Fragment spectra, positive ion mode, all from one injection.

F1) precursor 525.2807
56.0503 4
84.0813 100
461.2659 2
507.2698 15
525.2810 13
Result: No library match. Candidate ion formulas, none certain: C26H41N2O9+ (78% of fragment height). If right, neutral C26H40N2O9, [M+H]+. Under C26H41N2O9+: peaks explained: 507.2698 C26H39N2O8+, 84.0813 C5H10N+, 56.0503 C3H6N+. Neutral losses: H2O to 507.2698. CE 27.5.

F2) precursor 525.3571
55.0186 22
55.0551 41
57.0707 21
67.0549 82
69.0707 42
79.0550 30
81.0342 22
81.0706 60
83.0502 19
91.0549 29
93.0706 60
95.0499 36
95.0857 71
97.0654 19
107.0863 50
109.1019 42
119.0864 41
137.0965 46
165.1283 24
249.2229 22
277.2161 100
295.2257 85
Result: Best ion formula, uncertain: C33H49O5+. Estimated probability 0.81. CE 27.5.
Annotated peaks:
  277.2161 = C18H29O2+
  165.1283 = C11H17O+
  137.0965 = C9H13O+
  119.0864 = C9H11+
  109.1019 = C8H13+
  107.0863 = C8H11+
  97.0654 = C6H9O+
  95.0857 = C7H11+
  95.0499 = C6H7O+
  93.0706 = C7H9+
  91.0549 = C7H7+
  83.0502 = C5H7O+
  81.0706 = C6H9+
  81.0342 = C5H5O+
  79.0550 = C6H7+
  69.0707 = C5H9+
  67.0549 = C5H7+
  57.0707 = C4H9+
  55.0551 = C4H7+
  55.0186 = C3H3O+

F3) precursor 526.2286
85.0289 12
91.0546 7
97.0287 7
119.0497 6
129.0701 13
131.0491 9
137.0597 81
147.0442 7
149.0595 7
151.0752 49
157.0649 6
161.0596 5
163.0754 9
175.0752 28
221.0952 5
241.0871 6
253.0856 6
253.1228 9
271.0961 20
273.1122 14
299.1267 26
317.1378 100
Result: [M+NH4]+ of C25H32O11; a weak lead is 4,7'-Epoxy-3'-methoxy-4',5,9,9'-lignanetetrol 9'-glucoside, COc1cc(C2Oc3c(O)cc(CCCO)cc3C2COC2OC(CO)C(O)C(O)C2O)ccc1O or something close to it. Estimated probability 0.52. CE 27.5.
Annotated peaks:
  317.1378 = C18H21O5+
  273.1122 = C16H17O4+
  271.0961 = C16H15O4+
  253.1228 = C17H17O2+
  253.0856 = C16H13O3+
  241.0871 = C15H13O3+
  175.0752 = C11H11O2+
  163.0754 = C10H11O2+
  161.0596 = C10H9O2+
  157.0649 = C11H9O+
  151.0752 = C9H11O2+
  149.0595 = C9H9O2+
  147.0442 = C9H7O2+
  137.0597 = C8H9O2+
  131.0491 = C9H7O+
  129.0701 = C10H9+
  119.0497 = C8H7O+
  97.0287 = C5H5O2+
  91.0546 = C7H7+
  85.0289 = C4H5O2+

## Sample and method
Source given for the study: Ginkgo biloba
Mass spectrometer: Q Exactive
Dataset: Reference metabolome of Ginkgo biloba, several tissues, redundant spectra removed
